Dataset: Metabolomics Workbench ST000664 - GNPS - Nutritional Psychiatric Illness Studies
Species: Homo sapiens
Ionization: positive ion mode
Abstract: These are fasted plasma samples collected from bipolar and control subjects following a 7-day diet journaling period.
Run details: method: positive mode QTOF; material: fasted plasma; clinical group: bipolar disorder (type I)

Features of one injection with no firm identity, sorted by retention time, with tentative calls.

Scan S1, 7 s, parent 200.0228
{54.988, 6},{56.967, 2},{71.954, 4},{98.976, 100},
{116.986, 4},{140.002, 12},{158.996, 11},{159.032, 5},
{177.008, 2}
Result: Reads as calcium adduct ion (CaC6H10NO4+).

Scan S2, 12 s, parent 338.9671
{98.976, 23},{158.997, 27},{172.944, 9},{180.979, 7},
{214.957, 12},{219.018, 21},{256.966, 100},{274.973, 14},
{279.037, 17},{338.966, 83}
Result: Likely inorganic or metal-containing ion.

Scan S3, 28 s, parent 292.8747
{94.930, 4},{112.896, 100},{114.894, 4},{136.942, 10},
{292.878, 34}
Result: Reads as salt cluster ion (C2H6O6ClPNaK2+).

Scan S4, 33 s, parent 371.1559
{59.066, 2},{205.060, 36},{209.104, 2} <C12H14N2Na+>,{310.828, 5},
{311.087, 3},{311.195, 2},{347.228, 1},{353.033, 5},
{354.017, 3},{371.158, 100} <C18H24N2NaO5+ precursor>
Result: Tentative composition C18H24N2NaO5+.

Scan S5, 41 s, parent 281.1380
{61.029, 9} <C2H5O2+>,{69.036, 14},{91.056, 15},{107.086, 50} <C8H11+>,
{119.087, 16} <C9H11+>,{135.080, 99} <C9H11O+>,{147.062, 23},{219.080, 11},
{245.098, 10},{281.140, 100} <C15H21O5+ precursor>
Result: The ion is C15H21O5+. A better scan would help confirm this.
Possible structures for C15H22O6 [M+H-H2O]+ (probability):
  Cc1ccc(C2OC(CO)C(O)C(C(O)CO)O2)cc1C 0.15
  Cc1ccc(C2OCC(O)C(C(O)C(O)CO)O2)cc1C 0.06
  none of these 0.79

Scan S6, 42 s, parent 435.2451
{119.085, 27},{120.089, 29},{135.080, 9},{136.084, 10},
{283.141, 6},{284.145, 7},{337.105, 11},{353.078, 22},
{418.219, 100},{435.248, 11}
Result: By mass alone: 119.085 C9H11+. Tentative formulas, best first: C21H36N2NaO6+, score 0.17.

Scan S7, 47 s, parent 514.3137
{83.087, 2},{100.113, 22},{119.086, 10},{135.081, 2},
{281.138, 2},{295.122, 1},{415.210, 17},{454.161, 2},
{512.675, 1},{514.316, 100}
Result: By mass alone: 119.086 C9H11+, 100.113 C6H14N+, 83.087 C6H11+. Tentative formulas, best first: C30H44NO6+, score 0.45.

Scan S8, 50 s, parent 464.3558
{89.060, 5},{133.086, 9},{135.117, 26} <C10H15+>,{151.097, 12} <C6H15O4+>,
{191.180, 27} <C14H23+>,{195.123, 22} <C8H19O5+>,{239.149, 43} <C10H23O6+>,{415.210, 6},
{447.314, 5},{464.356, 100} <C24H50NO7+ precursor>
Result: Ion C24H50NO7+, likely [M+NH4]+ of C24H46O7; structure open.

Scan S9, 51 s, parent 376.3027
{107.086, 15} <C8H11+>,{121.101, 19} <C9H13+>,{133.086, 15},{135.116, 89} <C10H15+>,
{151.096, 67} <C6H15O4+>,{153.128, 21} <C10H17O+>,{191.179, 100} <C14H23+>,{209.188, 17},
{341.268, 27} <C20H37O4+>,{376.305, 79} <C20H42NO5+ precursor>
Result: Tentative composition C20H42NO5+.

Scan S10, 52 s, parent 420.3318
{89.061, 7},{121.102, 9} <C9H13+>,{133.086, 8},{135.117, 44} <C10H15+>,
{151.096, 15} <C6H15O4+>,{153.129, 8} <C10H17O+>,{191.179, 47} <C14H23+>,{195.122, 79} <C8H19O5+>,
{209.189, 8} <C14H25O+>,{420.331, 100} <C22H46NO6+ precursor>
Result: Ion C22H46NO6+, likely [M+NH4]+ of C22H42O6; structure open.

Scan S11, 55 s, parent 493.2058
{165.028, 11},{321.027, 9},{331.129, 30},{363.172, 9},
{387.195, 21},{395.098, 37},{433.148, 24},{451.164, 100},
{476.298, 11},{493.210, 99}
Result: Neutral losses: C3H6 to 451.164. Tentative formulas, best first: C26H29N4O6+, score 0.27.

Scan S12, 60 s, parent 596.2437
{149.059, 44} <C9H9O2+>,{163.074, 47} <C10H11O2+>,{193.085, 18} <C11H13O3+>,{221.116, 7} <C13H17O3+>,
{341.100, 15},{369.137, 9} <C24H19NO3+•>,{399.145, 13} <C22H23O7+>,{579.208, 9},
{579.230, 12},{596.246, 100} <C32H38NO10+ precursor>
Result: Ion C32H38NO10+, likely [M+NH4]+ of C32H34O10; structure open.

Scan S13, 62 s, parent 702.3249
{105.035, 2},{163.075, 100} <C10H11O2+>,{343.153, 90} <C20H23O5+>,{360.181, 53} <C20H26NO5+>,
{702.324, 4} <C40H48NO10+ precursor>
Result: [2M+NH4]+ of C20H22O5; a weak lead is Di(propylene glycol) dibenzoate, CC(COCC(C)OC(=O)c1ccccc1)OC(=O)c1ccccc1 or something close to it. Another ion of the same compound would help confirm this.

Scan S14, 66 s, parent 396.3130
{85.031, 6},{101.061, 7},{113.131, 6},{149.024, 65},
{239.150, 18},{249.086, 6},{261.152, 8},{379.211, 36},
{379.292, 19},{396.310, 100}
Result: By mass alone: 113.131 C8H17+, 101.061 C5H9O2+.

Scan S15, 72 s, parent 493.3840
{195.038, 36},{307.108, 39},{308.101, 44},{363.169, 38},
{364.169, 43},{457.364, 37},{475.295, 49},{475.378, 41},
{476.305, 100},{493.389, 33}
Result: Neutral losses: H2O to 475.378, 2 H2O to 457.364.

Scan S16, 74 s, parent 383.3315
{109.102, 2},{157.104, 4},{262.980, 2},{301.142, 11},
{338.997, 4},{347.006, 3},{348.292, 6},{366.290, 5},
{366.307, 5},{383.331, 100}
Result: Neutral losses: NH3 to 366.307. By mass alone: 109.102 C8H13+.

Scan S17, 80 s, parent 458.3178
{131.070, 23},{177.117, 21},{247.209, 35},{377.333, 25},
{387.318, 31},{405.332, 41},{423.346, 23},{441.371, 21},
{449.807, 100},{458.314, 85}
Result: Not annotated.

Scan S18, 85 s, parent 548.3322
{184.072, 52} <C5H15NO4P+>,{249.216, 3},{291.236, 3},{292.236, 2},
{361.199, 2},{405.239, 3} <C20H38O6P+>,{487.222, 3},{505.230, 3},
{531.378, 15},{548.333, 100} <C27H51NO8P+ precursor>
Result: Tentative composition C27H51NO8P+.

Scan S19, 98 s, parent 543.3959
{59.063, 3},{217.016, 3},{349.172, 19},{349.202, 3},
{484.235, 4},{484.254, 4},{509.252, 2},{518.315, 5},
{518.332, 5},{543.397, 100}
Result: Tentative composition C29H55N2O7+. Another ion of the same compound would help confirm this.

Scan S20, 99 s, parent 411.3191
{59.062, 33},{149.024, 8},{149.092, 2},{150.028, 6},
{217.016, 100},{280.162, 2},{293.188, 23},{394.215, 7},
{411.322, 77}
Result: Tentative composition C23H43N2O4+. Another ion of the same compound would help confirm this.

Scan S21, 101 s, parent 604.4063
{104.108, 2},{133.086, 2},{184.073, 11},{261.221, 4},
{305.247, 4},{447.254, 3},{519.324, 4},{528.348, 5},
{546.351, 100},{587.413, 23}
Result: Tentative composition C28H62NO10S+. The call may need more than this one scan. Much of the strong signal is not assigned to this ion.

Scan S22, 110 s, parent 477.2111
{117.013, 5},{147.021, 4} <C5H8O3P+>,{165.033, 15},{183.041, 24},
{229.001, 54},{271.051, 2},{379.107, 17} <C15H25O7P2+>,{417.154, 5},
{435.169, 100} <C19H33O7P2+>,{477.213, 47} <C22H39O7P2+ precursor>
Result: Tentative composition C22H39O7P2+. Class: Benzene and substituted derivatives.

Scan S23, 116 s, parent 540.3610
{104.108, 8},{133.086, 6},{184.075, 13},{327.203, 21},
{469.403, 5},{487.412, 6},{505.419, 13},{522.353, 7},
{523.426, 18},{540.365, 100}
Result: Neutral losses: H2O to 522.353. By mass alone: 104.108 C5H14NO+. Commonly read as 104.108 (choline), though other structures fit.

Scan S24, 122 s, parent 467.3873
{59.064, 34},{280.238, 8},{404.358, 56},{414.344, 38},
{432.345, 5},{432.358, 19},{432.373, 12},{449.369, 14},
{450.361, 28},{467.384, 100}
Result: Tentative composition C28H52NO4+. The selected precursor is its M+1 isotope peak.

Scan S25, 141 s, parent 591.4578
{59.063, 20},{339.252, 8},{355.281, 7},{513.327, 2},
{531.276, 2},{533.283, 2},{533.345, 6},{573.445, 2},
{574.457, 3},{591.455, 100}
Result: The ion is C34H64NaO6+. Another ion of the same compound would help confirm this.

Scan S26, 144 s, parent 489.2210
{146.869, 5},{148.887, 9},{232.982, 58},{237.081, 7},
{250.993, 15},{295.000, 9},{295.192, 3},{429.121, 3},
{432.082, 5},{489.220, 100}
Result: Tentative formulas, best first: C21H39NaO9P+, score 0.33.

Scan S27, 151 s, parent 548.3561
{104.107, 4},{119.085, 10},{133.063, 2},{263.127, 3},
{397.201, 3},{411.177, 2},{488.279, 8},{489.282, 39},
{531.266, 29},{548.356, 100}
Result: A weak lead: LPC 18:0, C26H54NO7P, [M+Na]+. The selected precursor is its M+2 isotope peak.

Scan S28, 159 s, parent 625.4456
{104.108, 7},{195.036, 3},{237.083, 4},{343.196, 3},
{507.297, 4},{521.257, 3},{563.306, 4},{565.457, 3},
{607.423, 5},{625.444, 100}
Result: By mass alone: 104.108 C5H14NO+. Commonly read as 104.108 (choline), though other structures fit.

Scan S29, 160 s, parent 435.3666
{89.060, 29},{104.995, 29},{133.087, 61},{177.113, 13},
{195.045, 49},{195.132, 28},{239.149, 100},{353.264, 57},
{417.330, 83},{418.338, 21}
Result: Ion C24H51O6+, likely [M+H]+ of C24H50O6; structure open.

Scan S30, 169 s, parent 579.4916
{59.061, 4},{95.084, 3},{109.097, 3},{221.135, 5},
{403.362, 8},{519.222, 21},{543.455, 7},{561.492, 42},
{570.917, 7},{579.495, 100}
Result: Tentative composition C36H67O5+. A better scan would help confirm this.

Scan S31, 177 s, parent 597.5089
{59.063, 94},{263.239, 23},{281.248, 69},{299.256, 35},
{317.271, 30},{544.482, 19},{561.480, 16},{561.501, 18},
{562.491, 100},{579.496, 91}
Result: Tentative composition C36H69O6+.

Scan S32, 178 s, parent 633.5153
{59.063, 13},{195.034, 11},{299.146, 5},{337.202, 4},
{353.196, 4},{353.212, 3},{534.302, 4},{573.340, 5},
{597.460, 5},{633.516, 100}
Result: The ion is C38H69N2O5+. Another ion of the same compound would help confirm this.

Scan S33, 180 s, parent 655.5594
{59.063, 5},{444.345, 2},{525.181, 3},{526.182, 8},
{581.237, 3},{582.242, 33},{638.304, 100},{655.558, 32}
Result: The ion is C38H75N2O6+. Another ion of the same compound would help confirm this. Much of the strong signal is not assigned to this ion.

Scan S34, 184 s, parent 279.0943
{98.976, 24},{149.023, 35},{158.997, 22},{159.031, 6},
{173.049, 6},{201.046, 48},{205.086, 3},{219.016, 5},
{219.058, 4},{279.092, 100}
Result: Triphenylphosphine oxide, O=P(c1ccccc1)(c1ccccc1)c1ccccc1 or a close isomer (C18H15OP, [M+H]+).
